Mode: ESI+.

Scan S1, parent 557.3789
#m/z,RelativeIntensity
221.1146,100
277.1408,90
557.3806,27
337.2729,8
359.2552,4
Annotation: Ion C32H54NaO6+, likely [M+Na]+ of C32H54O6; structure open. Confidence 0.73. Observed at 6.9 min.
Fragment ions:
  m/z 557.3806 precursor
  m/z 359.2552 C21H36NaO3+ (loss of C11H18O3)
  m/z 337.2729 C21H37O3+
  m/z 277.1408 C14H22NaO4+
  m/z 221.1146 C11H18NaO3+

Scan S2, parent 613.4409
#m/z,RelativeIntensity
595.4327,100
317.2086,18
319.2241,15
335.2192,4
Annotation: Ion C36H62NaO6+, likely [M+Na]+ of C36H62O6; structure open. Confidence 0.79. Observed at 6.9 min.
Fragment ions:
  m/z 595.4327 C36H60NaO5+ (loss of H2O)
  m/z 335.2192 C18H32NaO4+
  m/z 319.2241 C18H32NaO3+
  m/z 317.2086 C18H30NaO3+
Possible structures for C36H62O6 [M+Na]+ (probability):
  CCCCCC1OC1CC=CCCCCCCCC(=O)OOC(=O)CCCCCCCC=CCC1OC1CCCCC (in silico), p=0.12
  not listed, p=0.88

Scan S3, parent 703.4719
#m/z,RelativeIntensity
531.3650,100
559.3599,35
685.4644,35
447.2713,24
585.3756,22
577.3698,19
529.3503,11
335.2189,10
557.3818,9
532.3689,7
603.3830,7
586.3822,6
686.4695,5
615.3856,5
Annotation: Precursor loses H2O to 685.4644. Tentative formulas, best first: C39H68NaO9+ (score 0.68, explains 90%). If right, neutral C39H68O9, [M+Na]+. If C39H68NaO9+: assigned ions: 685.4644 C39H66NaO8+, 615.3856 C34H56NaO8+, 585.3756 C33H54NaO7+, 577.3698 C31H54NaO8+, 559.3599 C31H52NaO7+, 557.3818 C32H54NaO6+, 531.3650 C30H52NaO6+, 529.3503 C30H50NaO6+, 447.2713 C24H40NaO6+, 335.2189 C18H32NaO4+. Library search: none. Observed at 6.9 min.

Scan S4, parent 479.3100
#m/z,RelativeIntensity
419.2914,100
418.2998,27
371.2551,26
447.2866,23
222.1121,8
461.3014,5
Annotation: Tentative composition C29H44NaO4+. Another ion of the same compound would help confirm this. Confidence 0.54. Observed at 6.9 min.
Fragment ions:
  m/z 461.3014 C29H42NaO3+ (loss of H2O)
  m/z 447.2866 C28H40NaO3+ (loss of CH4O)
  m/z 419.2914 C27H40NaO2+ (loss of C2H4O2)
  m/z 371.2551 C22H36NaO3+ (loss of C7H8O)

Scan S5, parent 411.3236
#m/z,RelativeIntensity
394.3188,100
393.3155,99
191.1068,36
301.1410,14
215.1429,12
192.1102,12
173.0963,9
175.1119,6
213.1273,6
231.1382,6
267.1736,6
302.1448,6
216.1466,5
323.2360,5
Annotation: Ion C28H43O2+, likely [M+H]+ of C28H42O2; structure open. Confidence 0.92. Observed at 6.9 min.
Fragment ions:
  m/z 393.3155 C28H41O+ (loss of H2O)
  m/z 323.2360 C23H31O+ (loss of C5H12O)
  m/z 267.1736 C19H23O+ (loss of C9H20O)
  m/z 231.1382 C15H19O2+ (loss of C13H24)
  m/z 215.1429 C15H19O+ (loss of C13H24O)
  m/z 213.1273 C15H17O+ (loss of C13H26O)
  m/z 191.1068 C12H15O2+
  m/z 175.1119 C12H15O+
  m/z 173.0963 C12H13O+
Possible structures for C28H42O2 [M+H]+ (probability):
  CC(C)C(C)C=CC(C)C1CCC2C3=C(CCC21C)C1(C)CCC(O)CC1=CC3=O, p=0.48
  not listed, p=0.52

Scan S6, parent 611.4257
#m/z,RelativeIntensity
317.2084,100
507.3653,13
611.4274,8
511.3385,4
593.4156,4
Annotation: Tentative composition C36H60NaO6+. Confidence 0.74. Observed at 7.0 min.
Fragment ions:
  m/z 611.4274 precursor
  m/z 593.4156 C36H58NaO5+ (loss of H2O)
  m/z 511.3385 C30H48NaO5+ (loss of C6H12O)
  m/z 507.3653 C28H52NaO6+ (loss of C8H8)
  m/z 317.2084 C18H30NaO3+

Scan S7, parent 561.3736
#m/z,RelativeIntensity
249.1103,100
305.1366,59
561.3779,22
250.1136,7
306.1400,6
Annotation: Tentative composition C31H54NaO7+. Observed at 7.0 min.

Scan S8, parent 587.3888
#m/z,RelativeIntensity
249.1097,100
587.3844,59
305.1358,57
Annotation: Tentative formulas, best first: C33H56NaO7+ (score 0.72, explains 68%). If right, neutral C33H56O7, [M+Na]+. If C33H56NaO7+: peaks explained: 305.1358 C15H22NaO5+, 249.1097 C12H18NaO4+. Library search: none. Observed at 7.0 min.

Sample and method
Organism: Aspergillus sp. 3G and Phellinus noxius
Instrument: LTQ Orbitrap Elite
Preparation in this study: Coculture extract analysed by LC-MS/MS on an LTQ Orbitrap Elite in positive mode.
Sample: method: positive mode, LTQ Orbitrap Elite; strain: 3G; treatment: co-culture with Phellinus noxius
Project: Aspergillus 3G cocultured with Phellinus noxius
